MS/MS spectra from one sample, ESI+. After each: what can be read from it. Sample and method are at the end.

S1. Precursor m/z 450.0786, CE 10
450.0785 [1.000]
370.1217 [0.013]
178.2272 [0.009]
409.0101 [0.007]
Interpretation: Ion formula C19H20N3O6S2+; adduct and structure open. This scan alone may not settle the call.

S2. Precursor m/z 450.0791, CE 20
450.0785 [1.000] precursor
370.1217 [0.377] C19H20N3O3S+ loss of SO3
371.1249 [0.059]
104.1065 [0.036]
391.0846 [0.024]
269.0742 [0.024] C15H13N2OS+
394.1298 [0.020]
86.0959 [0.017] C5H12N+
349.0307 [0.015]
Interpretation: Ion C19H20N3O6S2+, likely [M+H]+ of C19H19N3O6S2; structure open.

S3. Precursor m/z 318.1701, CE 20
318.1699 [1.000] precursor
196.1329 [0.517] C11H18NO2+
276.9542 [0.105]
294.9644 [0.053]
155.0699 [0.030] C8H11O3+
197.1364 [0.026]
276.8732 [0.023]
258.9439 [0.020]
276.8967 [0.018]
266.9324 [0.018]
Interpretation: Best ion formula, uncertain: C18H24NO4+. Class: Benzene and substituted derivatives.

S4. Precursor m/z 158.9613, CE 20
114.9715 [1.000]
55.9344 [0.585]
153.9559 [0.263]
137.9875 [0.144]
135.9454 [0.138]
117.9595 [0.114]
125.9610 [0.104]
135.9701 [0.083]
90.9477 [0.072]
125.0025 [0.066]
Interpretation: Likely inorganic or metal-containing ion.

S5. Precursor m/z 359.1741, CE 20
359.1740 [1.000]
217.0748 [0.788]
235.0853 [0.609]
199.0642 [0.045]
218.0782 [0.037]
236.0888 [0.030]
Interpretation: Likely metal adduct ion.

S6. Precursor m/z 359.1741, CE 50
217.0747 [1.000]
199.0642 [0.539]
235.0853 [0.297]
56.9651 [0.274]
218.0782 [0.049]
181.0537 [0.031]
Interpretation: Likely metal adduct ion.

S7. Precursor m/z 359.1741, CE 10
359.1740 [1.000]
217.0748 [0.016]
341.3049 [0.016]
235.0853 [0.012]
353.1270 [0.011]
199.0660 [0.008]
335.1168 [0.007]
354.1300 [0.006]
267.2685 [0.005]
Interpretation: Likely metal adduct ion. This scan alone may not settle the call.

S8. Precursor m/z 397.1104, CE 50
221.0782 [1.000] C10H14NaO4+
146.0964 [0.207]
224.0526 [0.147]
206.0421 [0.108]
239.0761 [0.077] C8H15O8+
222.0816 [0.071]
56.9648 [0.066]
70.0652 [0.063]
84.9596 [0.056]
121.0647 [0.049] C8H9O+
Interpretation: Ion C16H22NaO10+, likely [M+Na]+ of C16H22O10; structure open. This scan alone may not settle the call.

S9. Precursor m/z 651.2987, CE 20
376.1866 [1.000] C19H26N3O5+
447.2236 [0.622]
263.1026 [0.602] C13H15N2O4+
576.2663 [0.249] C27H38N5O9+ loss of C2H5NO2
276.1190 [0.241] C10H18N3O6+
201.0870 [0.166] C8H13N2O4+
389.2033 [0.129] C16H29N4O7+
86.0966 [0.104] C5H12N+
377.1898 [0.104]
205.0820 [0.102] C7H13N2O5+
Interpretation: Ion C29H43N6O11+, likely [M+H]+ of C29H42N6O11; structure open.
Structure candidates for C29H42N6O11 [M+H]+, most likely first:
CCC(C)C(NC(=O)C(Cc1ccccc1)NC(=O)C(N)CC(=O)O)C(=O)NC(C)C(=O)NC(C)C(=O)NC(CC(=O)O)C(=O)O (in silico) (0.11)
other (0.89)

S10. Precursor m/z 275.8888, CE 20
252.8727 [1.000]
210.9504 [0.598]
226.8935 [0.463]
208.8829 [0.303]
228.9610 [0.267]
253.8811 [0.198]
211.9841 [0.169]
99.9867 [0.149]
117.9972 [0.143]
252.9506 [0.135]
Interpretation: Likely inorganic or metal-containing ion.

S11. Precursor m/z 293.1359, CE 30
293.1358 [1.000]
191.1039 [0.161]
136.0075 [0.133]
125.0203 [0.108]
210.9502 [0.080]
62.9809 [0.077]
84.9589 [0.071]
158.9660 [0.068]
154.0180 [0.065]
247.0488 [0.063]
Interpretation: Ion C14H22NaO5+, likely [M+Na]+ of C14H22O5; structure open.

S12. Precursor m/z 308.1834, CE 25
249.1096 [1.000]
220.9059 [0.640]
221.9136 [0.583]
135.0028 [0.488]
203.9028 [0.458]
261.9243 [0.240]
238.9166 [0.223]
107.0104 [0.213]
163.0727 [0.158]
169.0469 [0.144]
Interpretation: Ion C15H27NNaO4+, likely [M+Na]+ of C15H27NO4; structure open. Much of the strong signal is not assigned to this ion.

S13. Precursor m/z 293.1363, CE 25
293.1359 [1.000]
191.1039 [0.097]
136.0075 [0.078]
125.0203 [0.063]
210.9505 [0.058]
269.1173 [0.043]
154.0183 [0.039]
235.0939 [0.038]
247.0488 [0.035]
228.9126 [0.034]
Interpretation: Ion C14H22NaO5+, likely [M+Na]+ of C14H22O5; structure open.

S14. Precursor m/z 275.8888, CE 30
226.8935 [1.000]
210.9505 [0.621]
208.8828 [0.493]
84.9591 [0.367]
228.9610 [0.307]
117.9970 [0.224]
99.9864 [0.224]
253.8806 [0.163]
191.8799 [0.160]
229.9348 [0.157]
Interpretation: Likely inorganic or metal-containing ion.

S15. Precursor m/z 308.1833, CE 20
249.1095 [1.000] C12H18NaO4+ loss of C3H9N
135.0025 [0.134]
220.9058 [0.125]
203.9026 [0.120]
221.9135 [0.116]
308.1823 [0.080] precursor
107.0100 [0.075] C4H4NaO2+
250.1128 [0.065]
243.9226 [0.043]
238.9164 [0.037]
Interpretation: Ion C15H27NNaO4+, likely [M+Na]+ of C15H27NO4; structure open. Class: Fatty Acyls.

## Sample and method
Study organism: Homo sapiens
Project: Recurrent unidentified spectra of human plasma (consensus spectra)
